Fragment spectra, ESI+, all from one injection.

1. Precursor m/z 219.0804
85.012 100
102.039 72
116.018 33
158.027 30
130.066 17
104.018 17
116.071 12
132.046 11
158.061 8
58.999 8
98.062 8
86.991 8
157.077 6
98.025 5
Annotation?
Tentative composition C8H15N2O3S+. Estimated probability 0.54. Retention time: 0.4 min.
Ranked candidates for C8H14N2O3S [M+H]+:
- CC1NC(C(=O)NC(C)C(=O)O)CS1, p=0.14
- other, p=0.86
Peak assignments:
- 158.027: C6H8NO2S+ (C2H7NO lost)
- 132.046: C8H6NO+ (H9NO2S lost)
- 116.071: C5H10NO2+
- 116.018: C4H6NOS+
- 104.018: C3H6NOS+
- 102.039: C4H8NS+

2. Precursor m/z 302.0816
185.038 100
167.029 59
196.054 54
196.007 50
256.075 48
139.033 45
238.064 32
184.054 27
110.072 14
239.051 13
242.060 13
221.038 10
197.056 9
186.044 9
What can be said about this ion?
Tentative composition C11H16N3O5S+. Estimated probability 0.67. Retention time: 0.4 min.
Peak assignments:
- 256.075: C10H14N3O3S+ (CH2O2 lost)
- 242.060: C9H12N3O3S+ (C2H4O2 lost)
- 221.038: C10H9N2O2S+ (CH7NO3 lost)
- 196.054: C8H10N3OS+
- 196.007: C8H6NO3S+
- 185.038: C7H9N2O2S+
- 184.054: C7H10N3OS+
- 167.029: C7H7N2OS+
- 139.033: C6H7N2S+
- 110.072: C5H8N3+

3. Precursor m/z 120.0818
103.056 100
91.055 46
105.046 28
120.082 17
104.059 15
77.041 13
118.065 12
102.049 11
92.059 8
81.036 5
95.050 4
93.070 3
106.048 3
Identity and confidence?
The ion is C8H10N+. This scan alone may not settle the call. Estimated probability 0.96. Retention time: 0.5 min.
Peak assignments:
- 120.082: precursor
- 103.056: C8H7+ (NH3 lost)
- 91.055: C7H7+ (CH3N lost)

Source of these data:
Source given for the study: food metagenome
Mass spectrometer: maXis
Study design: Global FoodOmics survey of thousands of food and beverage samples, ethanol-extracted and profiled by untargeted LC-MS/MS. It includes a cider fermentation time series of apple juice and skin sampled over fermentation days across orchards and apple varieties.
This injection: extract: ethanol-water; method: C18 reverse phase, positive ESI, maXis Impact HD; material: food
Title: GFOP - Food - Plate1-26;28
Keywords: Food, Global FoodOmics, GFOP, Beverage
MassIVE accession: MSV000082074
